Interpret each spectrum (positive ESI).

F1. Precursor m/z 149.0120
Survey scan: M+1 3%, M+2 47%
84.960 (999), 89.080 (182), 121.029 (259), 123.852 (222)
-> Likely inorganic or metal-containing ion. RT 807 s. CE 30.

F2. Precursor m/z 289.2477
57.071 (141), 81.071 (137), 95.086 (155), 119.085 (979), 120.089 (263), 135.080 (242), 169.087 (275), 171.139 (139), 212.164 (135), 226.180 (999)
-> Fragments with one fitting formula: 171.139 C10H19O2+, 81.071 C6H9+. No confident formula. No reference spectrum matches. RT 806 s. CE 30.

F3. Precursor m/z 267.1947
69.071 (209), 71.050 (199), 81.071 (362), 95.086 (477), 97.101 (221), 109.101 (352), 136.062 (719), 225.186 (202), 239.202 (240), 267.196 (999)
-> The ion is C16H27O3+. RT 807 s. CE 30.
Peak assignments: 69.071 = C5H9+; 71.050 = C4H7O+; 81.071 = C6H9+; 95.086 = C7H11+; 97.101 = C7H13+; 109.101 = C8H13+; 225.186 = C14H25O2+ (loss of C2H2O); 239.202 = C15H27O2+ (loss of CO); 267.196 = C16H27O3+ precursor

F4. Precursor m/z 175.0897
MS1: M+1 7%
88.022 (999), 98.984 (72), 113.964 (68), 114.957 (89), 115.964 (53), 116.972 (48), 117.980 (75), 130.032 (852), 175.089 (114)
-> C7H15N2OS+; most likely C7H14N2OS as [M+H]+. No structure assigned. RT 804 s. CE 30.
Candidates for C7H14N2OS [M+H]+, with the chance of each: N,N-dimethylmorpholine-4-carbothioamide, CN(C)C(=S)N1CCOCC1 37%; something else 63%
Peak assignments: 88.022 = C3H6NS+ (loss of C4H9NO); 130.032 = C5H8NOS+ (loss of C2H7N); 175.089 = C7H15N2OS+ precursor

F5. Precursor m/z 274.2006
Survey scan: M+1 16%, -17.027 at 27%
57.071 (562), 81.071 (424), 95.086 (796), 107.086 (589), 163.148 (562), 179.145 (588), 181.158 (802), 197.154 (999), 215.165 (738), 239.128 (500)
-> Best ion formula, uncertain: C14H28NO4+. RT 804 s. CE 30.
Peak assignments: 57.071 = C4H9+; 81.071 = C6H9+; 95.086 = C7H11+; 107.086 = C8H11+; 163.148 = C12H19+; 179.145 = C12H19O+ (loss of C2H9NO3); 197.154 = C12H21O2+ (loss of C2H7NO2); 215.165 = C12H23O3+ (loss of C2H5NO)

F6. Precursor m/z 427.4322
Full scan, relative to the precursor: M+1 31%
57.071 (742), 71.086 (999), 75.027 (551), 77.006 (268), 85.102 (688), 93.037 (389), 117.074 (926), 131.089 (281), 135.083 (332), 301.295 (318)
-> Fragments with one fitting formula: 85.102 C6H13+, 71.086 C5H11+. No confident formula. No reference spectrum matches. RT 808 s. CE 30.

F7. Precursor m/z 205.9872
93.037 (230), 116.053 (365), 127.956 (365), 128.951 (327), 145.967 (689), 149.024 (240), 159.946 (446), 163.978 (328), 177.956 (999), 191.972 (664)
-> Likely inorganic or metal-containing ion. RT 805 s. CE 30.

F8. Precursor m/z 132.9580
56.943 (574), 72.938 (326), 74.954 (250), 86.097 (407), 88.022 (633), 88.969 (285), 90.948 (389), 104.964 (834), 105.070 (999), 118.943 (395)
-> Likely inorganic or metal-containing ion. RT 807 s. CE 30.

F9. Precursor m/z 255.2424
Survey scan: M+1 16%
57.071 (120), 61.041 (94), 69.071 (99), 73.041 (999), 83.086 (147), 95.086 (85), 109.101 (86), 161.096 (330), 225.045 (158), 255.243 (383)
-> Best ion formula, uncertain: C15H31N2O+. This spectrum alone may not be enough to confirm it. RT 805 s. CE 30.
Peak assignments: 57.071 = C4H9+; 69.071 = C5H9+; 73.041 = C2H5N2O+; 83.086 = C6H11+; 95.086 = C7H11+; 109.101 = C8H13+; 255.243 = C15H31N2O+ precursor

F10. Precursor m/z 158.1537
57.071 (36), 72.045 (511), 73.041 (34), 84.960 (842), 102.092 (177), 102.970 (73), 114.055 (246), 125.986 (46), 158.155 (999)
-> C9H20NO+; most likely C9H19NO as [M+H]+. No structure assigned. RT 807 s. CE 30.

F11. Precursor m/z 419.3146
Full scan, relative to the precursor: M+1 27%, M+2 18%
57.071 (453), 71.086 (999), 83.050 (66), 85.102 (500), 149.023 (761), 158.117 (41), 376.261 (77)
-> Fragments with one fitting formula: 85.102 C6H13+, 71.086 C5H11+. No confident formula. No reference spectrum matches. RT 806 s. CE 30.

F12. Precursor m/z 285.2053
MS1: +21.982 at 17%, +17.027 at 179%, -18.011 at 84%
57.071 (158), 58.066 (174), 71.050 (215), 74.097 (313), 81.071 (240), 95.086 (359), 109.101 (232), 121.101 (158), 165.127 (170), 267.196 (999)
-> A weak lead: FA 16:2;O2, C16H28O4, [M+H]+. RT 807 s. CE 30.
Peak assignments: 57.071 = C4H9+; 71.050 = C4H7O+; 81.071 = C6H9+; 95.086 = C7H11+; 109.101 = C8H13+; 121.101 = C9H13+; 267.196 = C16H27O3+ (loss of H2O)

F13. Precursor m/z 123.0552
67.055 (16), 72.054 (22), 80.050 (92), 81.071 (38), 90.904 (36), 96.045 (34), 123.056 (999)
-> Likely Nicotinamide, NC(=O)c1cccnc1 (C6H6N2O, [M+H]+). RT 805 s. CE 30.
Candidates for C6H6N2O [M+H]+, with the chance of each: Nicotinamide, NC(=O)c1cccnc1 86%; Isonicotinamide, NC(=O)c1ccncc1 6%; something else 8%
Peak assignments: 67.055 = C5H7+ (loss of CN2O); 80.050 = C5H6N+ (loss of HNCO); 96.045 = C5H6NO+ (loss of HCN); 123.056 = C6H7N2O+ precursor

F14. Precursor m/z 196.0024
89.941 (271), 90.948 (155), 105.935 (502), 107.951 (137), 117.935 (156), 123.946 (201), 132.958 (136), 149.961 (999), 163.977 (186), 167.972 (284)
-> Likely inorganic or metal-containing ion. RT 804 s. CE 30.

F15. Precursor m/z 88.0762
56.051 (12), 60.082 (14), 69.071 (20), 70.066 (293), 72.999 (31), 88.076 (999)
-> The ion is C4H10NO+. RT 807 s. CE 30.
Candidates, with the chance of each: Diethanolamine, OCCNCCO as [M+H-H2O]+ 28%; 1,2-dimethylaziridin-2-ol, CN1CC1(C)O as [M+H]+ 5%; 2-(1-Aziridinyl)ethanol, OCCN1CC1 as [M+H]+ 4%; something else 63%
Peak assignments: 56.051 = C3H6N+ (loss of CH4O); 60.082 = C3H10N+ (loss of CO); 70.066 = C4H8N+ (loss of H2O); 88.076 = C4H10NO+ precursor

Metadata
Sample origin: Homo sapiens
MS platform: Agilent 6545 QTOF
Preparation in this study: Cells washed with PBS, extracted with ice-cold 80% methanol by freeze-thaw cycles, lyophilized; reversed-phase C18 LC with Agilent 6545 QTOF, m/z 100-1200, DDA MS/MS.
Genotype: control (empty vector)
Material: breast cancer cells
Strain: MDA-MB-231
Extract: 80% methanol
Sample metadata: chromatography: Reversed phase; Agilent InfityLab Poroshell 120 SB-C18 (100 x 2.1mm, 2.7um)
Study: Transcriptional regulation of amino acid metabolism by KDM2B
